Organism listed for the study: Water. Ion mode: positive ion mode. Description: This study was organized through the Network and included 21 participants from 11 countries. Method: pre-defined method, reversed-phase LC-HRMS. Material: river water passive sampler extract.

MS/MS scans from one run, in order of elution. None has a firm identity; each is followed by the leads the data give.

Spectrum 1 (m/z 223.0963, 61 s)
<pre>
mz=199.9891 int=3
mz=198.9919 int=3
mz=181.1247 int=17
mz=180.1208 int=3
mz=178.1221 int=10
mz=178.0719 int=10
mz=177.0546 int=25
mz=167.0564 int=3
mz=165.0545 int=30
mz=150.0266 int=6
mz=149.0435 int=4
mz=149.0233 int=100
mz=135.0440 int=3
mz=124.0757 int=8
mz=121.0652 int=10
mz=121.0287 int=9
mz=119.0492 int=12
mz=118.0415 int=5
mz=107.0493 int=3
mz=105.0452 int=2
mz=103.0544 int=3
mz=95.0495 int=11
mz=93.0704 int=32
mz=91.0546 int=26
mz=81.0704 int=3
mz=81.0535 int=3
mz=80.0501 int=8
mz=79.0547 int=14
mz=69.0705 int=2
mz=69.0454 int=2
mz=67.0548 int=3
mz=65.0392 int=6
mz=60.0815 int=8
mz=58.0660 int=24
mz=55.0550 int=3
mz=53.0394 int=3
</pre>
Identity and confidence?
[M+H]+ of C12H14O4; a weak lead is Diethyl phthalate, CCOC(=O)c1ccccc1C(=O)OCC or something close to it. (p = 0.59).
Candidates for C12H14O4 [M+H]+, with the chance of each: Diethyl phthalate, CCOC(=O)c1ccccc1C(=O)OCC, p=23%; 2,2-diethoxy-1-benzofuran-3-one, CCOC1(OCC)Oc2ccccc2C1=O, p=4%; something else, p=73%
Peak assignments: m/z 65.0392 C5H5+; m/z 79.0547 C6H7+; m/z 91.0546 C7H7+; m/z 93.0704 C7H9+; m/z 95.0495 C6H7O+; m/z 119.0492 C8H7O+; m/z 121.0287 C7H5O2+; m/z 121.0652 C8H9O+; m/z 149.0233 C8H5O3+; m/z 165.0545 C9H9O3+; m/z 177.0546 C10H9O3+

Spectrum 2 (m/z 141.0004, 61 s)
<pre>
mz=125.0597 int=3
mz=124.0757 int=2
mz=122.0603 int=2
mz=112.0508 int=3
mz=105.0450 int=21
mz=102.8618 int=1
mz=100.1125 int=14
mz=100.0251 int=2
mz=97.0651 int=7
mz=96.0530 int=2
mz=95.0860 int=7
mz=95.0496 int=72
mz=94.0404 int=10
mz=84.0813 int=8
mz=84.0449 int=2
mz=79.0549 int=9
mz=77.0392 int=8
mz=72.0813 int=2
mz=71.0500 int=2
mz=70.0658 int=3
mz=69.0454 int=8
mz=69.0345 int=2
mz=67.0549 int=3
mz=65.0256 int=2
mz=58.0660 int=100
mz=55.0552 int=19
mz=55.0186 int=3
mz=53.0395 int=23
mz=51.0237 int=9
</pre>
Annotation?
Composition C6H5O2S+; not identified further. This ion alone may not settle the call. Much of the strong signal is not assigned to this ion.

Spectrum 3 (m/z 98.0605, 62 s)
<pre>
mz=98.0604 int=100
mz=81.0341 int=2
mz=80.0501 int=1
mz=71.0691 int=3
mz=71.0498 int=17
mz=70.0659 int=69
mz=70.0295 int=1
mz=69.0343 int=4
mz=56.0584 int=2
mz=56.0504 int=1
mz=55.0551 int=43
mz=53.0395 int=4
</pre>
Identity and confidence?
Precursor loses HCN to 71.0498, CO to 70.0659, HNCO to 55.0551. No formula scored well. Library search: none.

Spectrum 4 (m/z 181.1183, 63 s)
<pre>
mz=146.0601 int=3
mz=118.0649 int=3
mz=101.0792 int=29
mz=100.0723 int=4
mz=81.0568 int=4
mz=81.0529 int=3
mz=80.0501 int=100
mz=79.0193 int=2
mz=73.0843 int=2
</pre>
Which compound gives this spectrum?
Formula candidates: C6H17N2O4+ 0.26. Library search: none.

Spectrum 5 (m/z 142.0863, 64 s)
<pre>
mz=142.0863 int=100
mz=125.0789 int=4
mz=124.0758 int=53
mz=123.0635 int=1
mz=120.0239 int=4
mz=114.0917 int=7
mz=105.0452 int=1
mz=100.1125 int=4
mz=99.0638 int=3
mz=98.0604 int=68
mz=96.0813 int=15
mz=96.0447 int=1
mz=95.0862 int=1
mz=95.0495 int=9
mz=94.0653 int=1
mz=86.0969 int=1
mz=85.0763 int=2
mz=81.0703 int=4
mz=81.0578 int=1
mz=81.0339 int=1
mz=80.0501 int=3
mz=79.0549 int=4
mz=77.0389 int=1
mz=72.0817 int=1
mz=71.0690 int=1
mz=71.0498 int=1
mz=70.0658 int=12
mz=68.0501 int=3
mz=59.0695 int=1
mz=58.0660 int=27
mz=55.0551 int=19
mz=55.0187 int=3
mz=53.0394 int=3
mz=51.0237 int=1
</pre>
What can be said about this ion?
Ion C7H12NO2+, likely [M+H]+ of C7H11NO2; structure open. (p = 0.75).
Peak assignments: m/z 53.0394 C4H5+; m/z 55.0187 C3H3O+; m/z 55.0551 C4H7+; m/z 58.0660 C3H8N+; m/z 68.0501 C4H6N+; m/z 70.0658 C4H8N+; m/z 79.0549 C6H7+; m/z 81.0703 C6H9+; m/z 95.0495 C6H7O+; m/z 96.0813 C6H10N+; m/z 98.0604 C5H8NO+; m/z 114.0917 C6H12NO+; m/z 124.0758 C7H10NO+; m/z 142.0863 C7H12NO2+ precursor

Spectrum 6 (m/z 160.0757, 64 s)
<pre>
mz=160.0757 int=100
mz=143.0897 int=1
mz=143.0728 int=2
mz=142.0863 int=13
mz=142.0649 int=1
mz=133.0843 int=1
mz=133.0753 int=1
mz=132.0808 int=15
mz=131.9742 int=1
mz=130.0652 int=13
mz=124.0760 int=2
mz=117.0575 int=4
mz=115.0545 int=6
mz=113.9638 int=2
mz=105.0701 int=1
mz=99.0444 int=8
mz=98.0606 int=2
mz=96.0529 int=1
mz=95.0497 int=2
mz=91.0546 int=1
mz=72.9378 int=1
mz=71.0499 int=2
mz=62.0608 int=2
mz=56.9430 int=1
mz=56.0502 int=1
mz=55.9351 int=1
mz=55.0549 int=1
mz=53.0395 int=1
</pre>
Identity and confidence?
Ion C10H10NO+, likely [M+H]+ of C10H9NO; structure open. (p = 0.76).
Peak assignments: m/z 53.0395 C4H5+; m/z 56.0502 C3H6N+; m/z 71.0499 C4H7O+; m/z 91.0546 C7H7+; m/z 95.0497 C6H7O+; m/z 105.0701 C8H9+; m/z 115.0545 C9H7+; m/z 117.0575 C8H7N+•; m/z 130.0652 C9H8N+; m/z 132.0808 C9H10N+; m/z 142.0649 C10H8N+; m/z 143.0728 C10H9N+•; m/z 160.0757 C10H10NO+ precursor

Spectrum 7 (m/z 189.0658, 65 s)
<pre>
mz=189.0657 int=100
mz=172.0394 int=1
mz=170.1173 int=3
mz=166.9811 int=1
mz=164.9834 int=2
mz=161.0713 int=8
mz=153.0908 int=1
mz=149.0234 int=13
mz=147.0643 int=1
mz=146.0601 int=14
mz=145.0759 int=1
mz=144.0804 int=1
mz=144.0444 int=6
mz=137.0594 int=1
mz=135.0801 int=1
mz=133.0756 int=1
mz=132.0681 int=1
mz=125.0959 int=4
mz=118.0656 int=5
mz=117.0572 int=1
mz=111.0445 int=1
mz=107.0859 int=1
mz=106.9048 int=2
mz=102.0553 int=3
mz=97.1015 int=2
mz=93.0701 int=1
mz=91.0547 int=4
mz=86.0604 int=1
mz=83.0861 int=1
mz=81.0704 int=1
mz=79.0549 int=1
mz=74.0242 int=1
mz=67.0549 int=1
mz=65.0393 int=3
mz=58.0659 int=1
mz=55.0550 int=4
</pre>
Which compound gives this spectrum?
Ion formula probably C10H9N2O2+. (p = 0.68).
Candidates for C10H8N2O2 [M+H]+, with the chance of each: 1,3-bis(isocyanatomethyl)benzene, O=C=NCc1cccc(CN=C=O)c1, p=13%; something else, p=87%
Peak assignments: m/z 65.0393 C5H5+; m/z 74.0242 C2H4NO2+; m/z 79.0549 C6H7+; m/z 91.0547 C7H7+; m/z 93.0701 C7H9+; m/z 111.0445 C6H7O2+; m/z 118.0656 C8H8N+; m/z 133.0756 C8H9N2+; m/z 144.0444 C9H6NO+; m/z 145.0759 C9H9N2+; m/z 146.0601 C9H8NO+; m/z 161.0713 C9H9N2O+; m/z 172.0394 C10H6NO2+; m/z 189.0657 C10H9N2O2+ precursor

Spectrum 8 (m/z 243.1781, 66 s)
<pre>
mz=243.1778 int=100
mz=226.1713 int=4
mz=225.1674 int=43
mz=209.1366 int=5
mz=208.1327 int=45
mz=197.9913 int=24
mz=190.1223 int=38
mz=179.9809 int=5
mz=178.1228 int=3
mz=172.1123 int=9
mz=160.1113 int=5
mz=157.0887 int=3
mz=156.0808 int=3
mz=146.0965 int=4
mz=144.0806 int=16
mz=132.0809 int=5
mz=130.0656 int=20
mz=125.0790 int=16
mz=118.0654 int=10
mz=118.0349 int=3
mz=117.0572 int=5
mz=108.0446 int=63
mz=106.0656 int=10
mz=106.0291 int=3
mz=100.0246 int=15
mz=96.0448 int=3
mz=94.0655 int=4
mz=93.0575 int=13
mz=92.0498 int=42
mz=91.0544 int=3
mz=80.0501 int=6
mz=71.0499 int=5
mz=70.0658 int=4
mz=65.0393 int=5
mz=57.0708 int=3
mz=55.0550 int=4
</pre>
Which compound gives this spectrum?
Precursor loses H2O to 225.1674. No formula scored well. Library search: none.

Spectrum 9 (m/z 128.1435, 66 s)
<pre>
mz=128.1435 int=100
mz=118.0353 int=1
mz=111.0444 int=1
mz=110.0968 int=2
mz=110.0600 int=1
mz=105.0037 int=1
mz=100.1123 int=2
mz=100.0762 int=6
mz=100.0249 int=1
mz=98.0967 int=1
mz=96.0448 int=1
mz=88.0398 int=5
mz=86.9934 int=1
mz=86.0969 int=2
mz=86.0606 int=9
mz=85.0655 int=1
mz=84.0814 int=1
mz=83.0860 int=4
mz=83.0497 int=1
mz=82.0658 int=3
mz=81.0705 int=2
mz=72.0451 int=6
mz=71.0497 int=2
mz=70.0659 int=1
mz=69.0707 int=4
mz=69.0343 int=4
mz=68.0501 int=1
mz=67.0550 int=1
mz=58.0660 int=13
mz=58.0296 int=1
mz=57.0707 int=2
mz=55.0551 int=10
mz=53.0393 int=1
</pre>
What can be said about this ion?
Composition C8H18N+; not identified further. This scan alone may not settle the call.

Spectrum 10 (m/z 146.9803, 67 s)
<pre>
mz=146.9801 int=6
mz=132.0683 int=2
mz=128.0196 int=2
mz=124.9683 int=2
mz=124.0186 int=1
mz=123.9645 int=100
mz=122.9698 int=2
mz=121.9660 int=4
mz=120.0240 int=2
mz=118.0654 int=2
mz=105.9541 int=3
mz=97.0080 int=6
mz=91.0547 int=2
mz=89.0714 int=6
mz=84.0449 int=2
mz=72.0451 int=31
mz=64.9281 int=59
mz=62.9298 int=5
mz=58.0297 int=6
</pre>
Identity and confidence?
Reads as inorganic or metal-containing ion. (p = 0.80)

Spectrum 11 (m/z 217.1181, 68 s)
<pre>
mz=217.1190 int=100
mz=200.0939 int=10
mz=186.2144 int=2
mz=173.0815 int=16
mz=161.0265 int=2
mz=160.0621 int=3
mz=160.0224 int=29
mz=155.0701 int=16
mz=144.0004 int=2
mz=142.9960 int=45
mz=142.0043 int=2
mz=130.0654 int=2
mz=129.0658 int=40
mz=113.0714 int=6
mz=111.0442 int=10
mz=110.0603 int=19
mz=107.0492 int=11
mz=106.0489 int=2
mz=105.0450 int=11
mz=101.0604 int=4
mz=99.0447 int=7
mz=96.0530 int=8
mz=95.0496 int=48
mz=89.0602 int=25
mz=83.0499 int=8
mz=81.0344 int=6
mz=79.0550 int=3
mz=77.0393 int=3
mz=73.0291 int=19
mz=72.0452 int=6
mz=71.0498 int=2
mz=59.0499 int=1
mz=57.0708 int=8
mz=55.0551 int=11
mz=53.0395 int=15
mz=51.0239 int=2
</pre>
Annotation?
Fragments with one fitting formula: 173.0815 C8H13O4+, 160.0621 C7H6N5+, 129.0658 C5H9N2O2+, 113.0714 C5H9N2O+, 111.0442 C6H7O2+, 110.0603 C6H8NO+, 107.0492 C7H7O+, 99.0447 C5H7O2+, 95.0496 C6H7O+, 89.0602 C4H9O2+. No formula scored well. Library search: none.

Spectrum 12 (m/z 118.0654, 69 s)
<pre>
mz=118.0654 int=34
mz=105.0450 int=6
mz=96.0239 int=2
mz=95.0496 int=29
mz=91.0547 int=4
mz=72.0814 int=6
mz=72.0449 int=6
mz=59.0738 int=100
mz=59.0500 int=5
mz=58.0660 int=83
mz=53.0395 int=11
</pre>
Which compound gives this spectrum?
Composition C8H8N+; not identified further.

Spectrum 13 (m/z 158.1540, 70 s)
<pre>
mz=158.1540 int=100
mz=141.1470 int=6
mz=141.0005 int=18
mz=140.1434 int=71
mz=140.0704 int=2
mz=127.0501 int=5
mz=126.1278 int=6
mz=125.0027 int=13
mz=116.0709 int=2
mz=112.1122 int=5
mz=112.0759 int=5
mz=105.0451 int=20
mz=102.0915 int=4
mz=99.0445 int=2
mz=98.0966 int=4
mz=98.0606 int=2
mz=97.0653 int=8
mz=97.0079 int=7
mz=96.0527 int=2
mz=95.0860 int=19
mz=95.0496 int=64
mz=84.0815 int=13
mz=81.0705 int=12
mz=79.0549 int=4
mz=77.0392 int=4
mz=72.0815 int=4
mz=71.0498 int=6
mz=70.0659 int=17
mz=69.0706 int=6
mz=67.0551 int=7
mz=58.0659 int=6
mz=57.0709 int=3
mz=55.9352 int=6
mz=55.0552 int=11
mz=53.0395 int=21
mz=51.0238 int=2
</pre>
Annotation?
Ion formula probably C9H20NO+. (p = 0.59).
Peak assignments: m/z 53.0395 C4H5+; m/z 55.0552 C4H7+; m/z 57.0709 C4H9+; m/z 58.0659 C3H8N+; m/z 67.0551 C5H7+; m/z 69.0706 C5H9+; m/z 70.0659 C4H8N+; m/z 71.0498 C4H7O+; m/z 72.0815 C4H10N+; m/z 79.0549 C6H7+; m/z 81.0705 C6H9+; m/z 84.0815 C5H10N+; m/z 95.0860 C7H11+; m/z 98.0966 C6H12N+; m/z 102.0915 C5H12NO+; m/z 112.1122 C7H14N+; m/z 126.1278 C8H16N+; m/z 140.1434 C9H18N+; m/z 158.1540 C9H20NO+ precursor

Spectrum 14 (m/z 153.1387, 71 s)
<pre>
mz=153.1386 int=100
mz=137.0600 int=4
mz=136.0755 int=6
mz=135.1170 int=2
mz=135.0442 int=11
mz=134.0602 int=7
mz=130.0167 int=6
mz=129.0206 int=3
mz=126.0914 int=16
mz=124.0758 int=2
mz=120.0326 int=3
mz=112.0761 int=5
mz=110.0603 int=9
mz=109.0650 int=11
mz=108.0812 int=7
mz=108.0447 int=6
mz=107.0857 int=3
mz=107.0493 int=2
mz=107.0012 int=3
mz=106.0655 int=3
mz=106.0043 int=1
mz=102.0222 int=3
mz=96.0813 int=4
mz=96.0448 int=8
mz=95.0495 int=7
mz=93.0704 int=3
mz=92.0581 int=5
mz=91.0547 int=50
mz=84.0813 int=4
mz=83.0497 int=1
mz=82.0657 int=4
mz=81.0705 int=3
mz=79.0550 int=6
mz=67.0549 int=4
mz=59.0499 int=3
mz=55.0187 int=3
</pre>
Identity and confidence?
Composition C9H17N2+; not identified further. This ion alone may not settle the call.

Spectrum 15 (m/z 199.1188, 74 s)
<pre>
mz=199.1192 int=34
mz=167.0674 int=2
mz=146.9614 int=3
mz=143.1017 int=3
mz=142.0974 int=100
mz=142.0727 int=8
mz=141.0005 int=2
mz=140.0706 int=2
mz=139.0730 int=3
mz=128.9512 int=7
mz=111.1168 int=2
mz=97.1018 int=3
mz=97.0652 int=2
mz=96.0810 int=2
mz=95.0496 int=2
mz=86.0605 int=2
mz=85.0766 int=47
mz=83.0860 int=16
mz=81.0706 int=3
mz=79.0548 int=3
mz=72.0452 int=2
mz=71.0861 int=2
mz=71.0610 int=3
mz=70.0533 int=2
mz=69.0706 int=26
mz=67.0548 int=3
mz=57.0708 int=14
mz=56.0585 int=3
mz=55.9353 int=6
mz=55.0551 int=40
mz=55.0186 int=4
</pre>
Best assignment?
[M+H]+ of C8H14N4O2; best candidate, uncertain: Mebicar, CN1C(=O)N(C)C2C1N(C)C(=O)N2C. (p = 0.66).
Candidates for C8H14N4O2 [M+H]+, with the chance of each: Mebicar, CN1C(=O)N(C)C2C1N(C)C(=O)N2C, p=66%; CN1C(=O)N(C)C2(C)C1NC(=O)N2C, p=5%; CN1C(=O)NC2(C)C1N(C)C(=O)N2C (in silico), p=3%; something else, p=26%
Peak assignments: m/z 55.0551 C4H7+; m/z 57.0708 C4H9+; m/z 69.0706 C5H9+; m/z 83.0860 C6H11+; m/z 85.0766 C4H9N2+; m/z 142.0974 C6H12N3O+; m/z 199.1192 C8H15N4O2+ precursor
